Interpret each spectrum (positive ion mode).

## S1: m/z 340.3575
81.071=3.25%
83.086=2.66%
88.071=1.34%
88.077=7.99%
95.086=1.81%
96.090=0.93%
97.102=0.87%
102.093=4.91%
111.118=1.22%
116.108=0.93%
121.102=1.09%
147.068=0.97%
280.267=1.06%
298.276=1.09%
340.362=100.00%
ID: Small ions: 121.102 C9H13+, 116.108 C6H14NO+, 97.102 C7H13+, 95.086 C7H11+, 88.077 C4H10NO+, 83.086 C6H11+, 81.071 C6H9+. Elutes at 9.1 min.

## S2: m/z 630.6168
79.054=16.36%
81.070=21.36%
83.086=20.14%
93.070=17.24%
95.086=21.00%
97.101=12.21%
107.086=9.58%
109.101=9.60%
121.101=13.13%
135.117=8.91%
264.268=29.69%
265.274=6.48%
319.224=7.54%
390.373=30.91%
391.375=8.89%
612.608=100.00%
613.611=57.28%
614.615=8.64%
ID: Tentative composition C42H80NO2+. A better scan would help confirm this. Elutes at 9.1 min.
Annotated peaks: m/z 79.054 C6H7+; m/z 81.070 C6H9+; m/z 83.086 C6H11+; m/z 93.070 C7H9+; m/z 95.086 C7H11+; m/z 97.101 C7H13+; m/z 107.086 C8H11+; m/z 109.101 C8H13+; m/z 121.101 C9H13+; m/z 135.117 C10H15+; m/z 264.268 C18H34N+; m/z 390.373 C26H48NO+; m/z 612.608 C42H78NO+

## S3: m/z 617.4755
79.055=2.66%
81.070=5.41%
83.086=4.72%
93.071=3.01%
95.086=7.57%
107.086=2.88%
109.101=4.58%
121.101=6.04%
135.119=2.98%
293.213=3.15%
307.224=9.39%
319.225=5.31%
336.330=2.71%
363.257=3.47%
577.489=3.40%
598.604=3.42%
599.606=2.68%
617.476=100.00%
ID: Tentative composition C36H66NaO6+. Elutes at 9.1 min.
Annotated peaks: m/z 79.055 C6H7+; m/z 81.070 C6H9+; m/z 83.086 C6H11+; m/z 93.071 C7H9+; m/z 95.086 C7H11+; m/z 107.086 C8H11+; m/z 109.101 C8H13+; m/z 121.101 C9H13+; m/z 307.224 C17H32NaO3+; m/z 617.476 C36H66NaO6+ precursor

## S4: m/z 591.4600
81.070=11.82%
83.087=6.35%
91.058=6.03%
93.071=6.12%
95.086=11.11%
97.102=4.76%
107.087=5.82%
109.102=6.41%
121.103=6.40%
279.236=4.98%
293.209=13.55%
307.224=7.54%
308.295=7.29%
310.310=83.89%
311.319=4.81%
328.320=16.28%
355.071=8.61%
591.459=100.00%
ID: Tentative composition C34H64NaO6+. A better scan would help confirm this. Elutes at 9.1 min.

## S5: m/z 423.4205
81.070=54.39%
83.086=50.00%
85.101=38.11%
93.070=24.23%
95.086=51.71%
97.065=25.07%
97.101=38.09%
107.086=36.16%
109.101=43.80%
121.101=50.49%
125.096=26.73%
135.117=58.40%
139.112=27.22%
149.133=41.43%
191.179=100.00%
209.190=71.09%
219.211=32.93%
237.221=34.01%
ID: C28H55O2+; most likely C28H54O2 as [M+H]+. No structure assigned. Elutes at 9.1 min.
Structure candidates for C28H54O2 [M+H]+, most likely first: 0.30 tetradecyl (Z)-tetradec-9-enoate, CCCCC=CCCCCCCCC(=O)OCCCCCCCCCCCCCC; 0.07 11-methyltridecyl (Z)-tetradec-9-enoate, CCCCC=CCCCCCCCC(=O)OCCCCCCCCCCC(C)CC; 0.04 lauryl palmitoleate, CCCCCCC=CCCCCCCCC(=O)OCCCCCCCCCCCC; 0.59 not listed
Annotated peaks: m/z 81.070 C6H9+; m/z 83.086 C6H11+; m/z 85.101 C6H13+; m/z 93.070 C7H9+; m/z 95.086 C7H11+; m/z 97.065 C6H9O+; m/z 97.101 C7H13+; m/z 107.086 C8H11+; m/z 109.101 C8H13+; m/z 121.101 C9H13+; m/z 125.096 C8H13O+; m/z 135.117 C10H15+; m/z 139.112 C9H15O+; m/z 149.133 C11H17+; m/z 191.179 C14H23+; m/z 209.190 C14H25O+; m/z 219.211 C16H27+; m/z 237.221 C16H29O+

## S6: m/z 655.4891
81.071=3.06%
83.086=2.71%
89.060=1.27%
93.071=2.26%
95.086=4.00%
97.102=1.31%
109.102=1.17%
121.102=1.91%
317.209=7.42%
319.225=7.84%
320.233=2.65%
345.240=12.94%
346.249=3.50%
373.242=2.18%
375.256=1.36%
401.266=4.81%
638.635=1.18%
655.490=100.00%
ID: Small ions: 121.102 C9H13+, 109.102 C8H13+, 97.102 C7H13+, 95.086 C7H11+, 93.071 C7H9+, 89.060 C4H9O2+, 83.086 C6H11+, 81.071 C6H9+. Elutes at 9.1 min.

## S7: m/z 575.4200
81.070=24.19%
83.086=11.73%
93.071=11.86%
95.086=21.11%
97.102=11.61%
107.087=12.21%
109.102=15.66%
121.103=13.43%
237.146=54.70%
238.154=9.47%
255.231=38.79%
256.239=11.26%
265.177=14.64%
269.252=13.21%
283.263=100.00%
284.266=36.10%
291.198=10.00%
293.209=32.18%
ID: Small ions: 107.087 C8H11+, 95.086 C7H11+, 93.071 C7H9+, 83.086 C6H11+, 81.070 C6H9+. Elutes at 9.1 min.

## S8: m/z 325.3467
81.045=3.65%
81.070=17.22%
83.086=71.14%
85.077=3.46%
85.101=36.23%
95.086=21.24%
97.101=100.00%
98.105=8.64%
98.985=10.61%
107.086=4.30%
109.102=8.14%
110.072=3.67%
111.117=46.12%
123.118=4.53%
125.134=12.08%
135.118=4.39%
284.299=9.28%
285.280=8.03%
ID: Tentatively the lipid FOH 22:1 (C22H44O, [M+H]+). Elutes at 9.1 min.
Annotated peaks: m/z 81.070 C6H9+; m/z 83.086 C6H11+; m/z 85.101 C6H13+; m/z 95.086 C7H11+; m/z 97.101 C7H13+; m/z 109.102 C8H13+; m/z 111.117 C8H15+

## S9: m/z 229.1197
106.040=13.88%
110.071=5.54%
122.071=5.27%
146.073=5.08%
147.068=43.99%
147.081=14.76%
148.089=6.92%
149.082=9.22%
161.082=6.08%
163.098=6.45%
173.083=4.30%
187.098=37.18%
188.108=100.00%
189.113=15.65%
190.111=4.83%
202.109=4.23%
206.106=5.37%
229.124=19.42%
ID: Tentative composition C11H13N6+. Much of the strong signal is not assigned to this ion. Elutes at 9.1 min.

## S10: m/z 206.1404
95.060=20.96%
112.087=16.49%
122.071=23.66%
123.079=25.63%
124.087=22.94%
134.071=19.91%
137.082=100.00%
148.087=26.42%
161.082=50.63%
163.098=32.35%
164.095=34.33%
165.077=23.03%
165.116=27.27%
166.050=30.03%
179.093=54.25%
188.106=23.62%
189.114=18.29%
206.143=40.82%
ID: Tentative composition C10H16N5+. Elutes at 9.1 min.
Annotated peaks: m/z 95.060 C5H7N2+; m/z 112.087 C5H10N3+; m/z 122.071 C6H8N3+; m/z 123.079 C6H9N3+•; m/z 124.087 C6H10N3+; m/z 134.071 C7H8N3+; m/z 137.082 C6H9N4+; m/z 148.087 C8H10N3+; m/z 161.082 C8H9N4+; m/z 163.098 C8H11N4+; m/z 188.106 C10H12N4+•; m/z 189.114 C10H13N4+

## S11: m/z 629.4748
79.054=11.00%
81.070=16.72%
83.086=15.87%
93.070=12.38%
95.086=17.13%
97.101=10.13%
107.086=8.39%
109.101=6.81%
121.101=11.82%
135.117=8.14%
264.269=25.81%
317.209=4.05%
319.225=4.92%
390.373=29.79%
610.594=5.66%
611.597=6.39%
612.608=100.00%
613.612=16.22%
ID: Composition C37H66NaO6+; not identified further. Elutes at 9.1 min.

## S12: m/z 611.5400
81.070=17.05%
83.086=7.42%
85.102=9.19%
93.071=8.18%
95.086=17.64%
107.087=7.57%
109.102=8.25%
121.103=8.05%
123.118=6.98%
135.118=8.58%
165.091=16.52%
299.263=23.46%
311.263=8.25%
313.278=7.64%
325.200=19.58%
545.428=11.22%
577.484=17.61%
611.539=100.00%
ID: Small ions: 95.086 C7H11+, 85.102 C6H13+, 83.086 C6H11+, 81.070 C6H9+. Elutes at 9.1 min.

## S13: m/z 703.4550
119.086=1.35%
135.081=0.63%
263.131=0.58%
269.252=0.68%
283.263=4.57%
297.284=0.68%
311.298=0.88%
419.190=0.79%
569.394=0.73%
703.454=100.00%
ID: C42H64NaO7+; most likely C42H64O7 as [M+Na]+. No structure assigned. A better scan would help confirm this. Elutes at 9.2 min.
Structure candidates for C42H64O7 [M+Na]+, most likely first: 0.35 CCCCCCCCCCCCCCCCCC(=O)OCC(O)C1OC(c2ccc(C)c(C)c2)OC2COC(c3ccc(C)c(C)c3)OC21; 0.65 not listed
Annotated peaks: m/z 119.086 C9H11+; m/z 135.081 C9H11O+; m/z 283.263 C18H35O2+; m/z 569.394 C37H54NaO3+; m/z 703.454 C42H64NaO7+ precursor

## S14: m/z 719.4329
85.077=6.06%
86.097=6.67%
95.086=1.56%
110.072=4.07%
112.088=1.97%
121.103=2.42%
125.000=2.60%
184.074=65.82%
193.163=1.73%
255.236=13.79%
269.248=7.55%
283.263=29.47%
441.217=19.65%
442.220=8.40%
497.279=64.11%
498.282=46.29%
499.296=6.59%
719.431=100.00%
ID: Small ions: 86.097 C5H12N+, 85.077 C4H9N2+. Elutes at 9.2 min.

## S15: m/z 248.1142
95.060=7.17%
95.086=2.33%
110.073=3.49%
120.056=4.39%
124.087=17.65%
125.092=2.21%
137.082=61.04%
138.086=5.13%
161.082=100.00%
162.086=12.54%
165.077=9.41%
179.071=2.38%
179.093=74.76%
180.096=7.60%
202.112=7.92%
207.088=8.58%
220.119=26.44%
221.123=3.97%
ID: Tentative composition C11H14N5O2+. Elutes at 9.2 min.
Annotated peaks: m/z 95.060 C5H7N2+; m/z 120.056 C6H6N3+; m/z 124.087 C6H10N3+; m/z 137.082 C6H9N4+; m/z 161.082 C8H9N4+; m/z 165.077 C7H9N4O+; m/z 179.093 C8H11N4O+; m/z 207.088 C9H11N4O2+; m/z 220.119 C10H14N5O+

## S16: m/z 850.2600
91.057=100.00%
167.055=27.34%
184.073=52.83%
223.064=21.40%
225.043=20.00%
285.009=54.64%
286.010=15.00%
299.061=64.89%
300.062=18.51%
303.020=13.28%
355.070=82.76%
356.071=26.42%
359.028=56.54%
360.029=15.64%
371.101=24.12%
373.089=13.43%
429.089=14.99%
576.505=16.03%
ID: Reads as siloxane background ion. Elutes at 9.2 min.

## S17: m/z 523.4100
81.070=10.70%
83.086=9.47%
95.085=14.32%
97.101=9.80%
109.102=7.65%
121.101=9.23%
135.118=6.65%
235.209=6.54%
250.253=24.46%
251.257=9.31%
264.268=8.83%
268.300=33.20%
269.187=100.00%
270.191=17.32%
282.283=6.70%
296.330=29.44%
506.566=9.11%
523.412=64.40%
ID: Ranked ion formulas (unconfirmed): C30H55N2O5+ (score 0.40, explains 72%). Small ions: 121.101 C9H13+, 97.101 C7H13+, 95.085 C7H11+, 83.086 C6H11+, 81.070 C6H9+. Elutes at 9.3 min.

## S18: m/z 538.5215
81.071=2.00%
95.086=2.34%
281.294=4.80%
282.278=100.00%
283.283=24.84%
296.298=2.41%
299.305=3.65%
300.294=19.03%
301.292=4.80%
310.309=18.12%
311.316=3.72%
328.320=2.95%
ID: Ranked ion formulas (unconfirmed): C34H68NO3+ (score 0.60, explains 42%). The first would be C34H67NO3 as [M+H]+. If C34H68NO3+: main product ions: 310.309 C20H40NO+, 282.278 C18H36NO+. Elutes at 9.3 min.

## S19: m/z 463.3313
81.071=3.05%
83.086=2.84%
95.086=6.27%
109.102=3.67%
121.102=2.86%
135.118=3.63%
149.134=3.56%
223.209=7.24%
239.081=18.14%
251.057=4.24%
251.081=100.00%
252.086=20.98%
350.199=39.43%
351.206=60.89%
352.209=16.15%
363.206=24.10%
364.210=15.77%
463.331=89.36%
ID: Tentatively 1,4-bis(octylamino)anthracene-9,10-dione, CCCCCCCCNc1ccc(NCCCCCCCC)c2c1C(=O)c1ccccc1C2=O or a related isomer (C30H42N2O2, [M+H]+). Elutes at 9.3 min.
Structure candidates for C30H42N2O2 [M+H]+, most likely first: 0.26 1,4-bis(octylamino)anthracene-9,10-dione, CCCCCCCCNc1ccc(NCCCCCCCC)c2c1C(=O)c1ccccc1C2=O; 0.26 1,4-bis(2-ethylhexylamino)anthracene-9,10-dione, CCCCC(CC)CNc1ccc(NCC(CC)CCCC)c2c1C(=O)c1ccccc1C2=O; 0.48 not listed
Annotated peaks: m/z 95.086 C7H11+; m/z 239.081 C14H11N2O2+; m/z 251.081 C15H11N2O2+; m/z 350.199 C22H26N2O2+•; m/z 351.206 C22H27N2O2+; m/z 363.206 C23H27N2O2+; m/z 463.331 C30H43N2O2+ precursor

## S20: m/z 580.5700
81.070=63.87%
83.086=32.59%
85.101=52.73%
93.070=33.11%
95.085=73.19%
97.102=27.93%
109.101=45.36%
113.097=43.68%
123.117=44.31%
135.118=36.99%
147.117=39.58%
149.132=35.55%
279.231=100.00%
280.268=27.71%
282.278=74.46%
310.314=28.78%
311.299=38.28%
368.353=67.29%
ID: Ranked ion formulas (unconfirmed): C37H74NO3+ (score 0.44, explains 70%). Small ions: 149.132 C11H17+, 147.117 C11H15+, 123.117 C9H15+, 109.101 C8H13+, 97.102 C7H13+, 95.085 C7H11+, 93.070 C7H9+, 85.101 C6H13+, 83.086 C6H11+, 81.070 C6H9+. Elutes at 9.3 min.

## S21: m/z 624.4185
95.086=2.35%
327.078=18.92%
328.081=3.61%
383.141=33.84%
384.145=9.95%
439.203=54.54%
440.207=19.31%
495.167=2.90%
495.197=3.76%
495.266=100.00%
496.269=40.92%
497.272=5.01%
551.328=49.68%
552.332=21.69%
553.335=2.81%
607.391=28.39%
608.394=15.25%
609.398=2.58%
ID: Tentative composition C38H59NO4P+. Elutes at 9.3 min.
Structure candidates for C38H55O4P [M+NH4]+, most likely first: 0.17 CC(C)(C)c1ccc(OP(=O)(Oc2ccc(C(C)(C)C)cc2C(C)(C)C)Oc2ccc(C(C)(C)C)cc2C(C)(C)C)cc1 (in silico); 0.83 not listed
Annotated peaks: m/z 327.078 C18H16O4P+; m/z 383.141 C22H24O4P+; m/z 439.203 C26H32O4P+; m/z 495.266 C30H40O4P+; m/z 551.328 C34H48O4P+; m/z 607.391 C38H56O4P+

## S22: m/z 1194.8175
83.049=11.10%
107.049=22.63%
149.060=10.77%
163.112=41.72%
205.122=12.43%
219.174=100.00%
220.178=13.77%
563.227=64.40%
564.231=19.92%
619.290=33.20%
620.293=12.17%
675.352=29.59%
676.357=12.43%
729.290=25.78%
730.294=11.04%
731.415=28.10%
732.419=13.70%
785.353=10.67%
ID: [M+NH4]+ of C73H108O12, probably Antioxidant 1010, CC(C)(C)c1cc(CCC(=O)OCC(COC(=O)CCc2cc(C(C)(C)C)c(O)c(C(C)(C)C)c2)(COC(=O)CCc2cc(C(C)(C)C)c(O)c(C(C)(C)C)c2)COC(=O)CCc2cc(C(C)(C)C)c(O)c(C(C)(C)C)c2)cc(C(C)(C)C)c1O. Elutes at 9.3 min.
Structure candidates for C73H108O12 [M+NH4]+, most likely first: 0.83 Antioxidant 1010, CC(C)(C)c1cc(CCC(=O)OCC(COC(=O)CCc2cc(C(C)(C)C)c(O)c(C(C)(C)C)c2)(COC(=O)CCc2cc(C(C)(C)C)c(O)c(C(C)(C)C)c2)COC(=O)CCc2cc(C(C)(C)C)c(O)c(C(C)(C)C)c2)cc(C(C)(C)C)c1O; 0.17 not listed
Annotated peaks: m/z 83.049 C5H7O+; m/z 107.049 C7H7O+ hydroxybenzyl; m/z 149.060 C9H9O2+; m/z 163.112 C11H15O+; m/z 205.122 C13H17O2+; m/z 219.174 C15H23O+; m/z 675.352 C40H51O9+; m/z 729.290 C41H45O12+; m/z 731.415 C44H59O9+; m/z 785.353 C45H53O12+

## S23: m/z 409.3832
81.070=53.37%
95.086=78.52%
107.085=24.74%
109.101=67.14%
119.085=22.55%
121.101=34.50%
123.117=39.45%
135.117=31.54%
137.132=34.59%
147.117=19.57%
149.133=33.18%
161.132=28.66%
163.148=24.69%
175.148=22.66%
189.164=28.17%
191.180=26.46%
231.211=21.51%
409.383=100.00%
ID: Composition C30H49+; not identified further. A better scan would help confirm this. Elutes at 9.3 min.
Annotated peaks: m/z 81.070 C6H9+; m/z 95.086 C7H11+; m/z 107.085 C8H11+; m/z 109.101 C8H13+; m/z 119.085 C9H11+; m/z 121.101 C9H13+; m/z 123.117 C9H15+; m/z 135.117 C10H15+; m/z 137.132 C10H17+; m/z 147.117 C11H15+; m/z 149.133 C11H17+; m/z 161.132 C12H17+; m/z 163.148 C12H19+; m/z 175.148 C13H19+; m/z 189.164 C14H21+; m/z 191.180 C14H23+; m/z 231.211 C17H27+; m/z 409.383 C30H49+ precursor

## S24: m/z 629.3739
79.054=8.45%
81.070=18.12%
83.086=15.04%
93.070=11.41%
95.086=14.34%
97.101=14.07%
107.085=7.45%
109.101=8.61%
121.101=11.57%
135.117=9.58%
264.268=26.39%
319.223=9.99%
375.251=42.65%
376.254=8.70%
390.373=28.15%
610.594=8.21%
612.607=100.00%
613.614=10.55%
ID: Tentative composition C38H55NaO4P+. Another ion of the same compound would help confirm this. Elutes at 9.3 min.

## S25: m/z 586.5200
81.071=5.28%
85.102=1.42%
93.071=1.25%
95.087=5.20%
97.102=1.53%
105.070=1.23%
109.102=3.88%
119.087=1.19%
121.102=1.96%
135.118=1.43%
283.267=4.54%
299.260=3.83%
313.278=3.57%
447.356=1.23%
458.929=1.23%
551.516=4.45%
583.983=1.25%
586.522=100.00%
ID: Small ions: 121.102 C9H13+, 109.102 C8H13+, 105.070 C8H9+, 97.102 C7H13+, 95.087 C7H11+, 93.071 C7H9+, 85.102 C6H13+, 81.071 C6H9+. Elutes at 9.3 min.

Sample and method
Organisms in the study include: Homo sapiens, Propionibacterium acnes
Mass spectrometer: Q Exactive
Preparation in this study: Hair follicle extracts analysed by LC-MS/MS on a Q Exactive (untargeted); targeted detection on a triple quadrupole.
Study: hair follicles propimycin detection
Tags: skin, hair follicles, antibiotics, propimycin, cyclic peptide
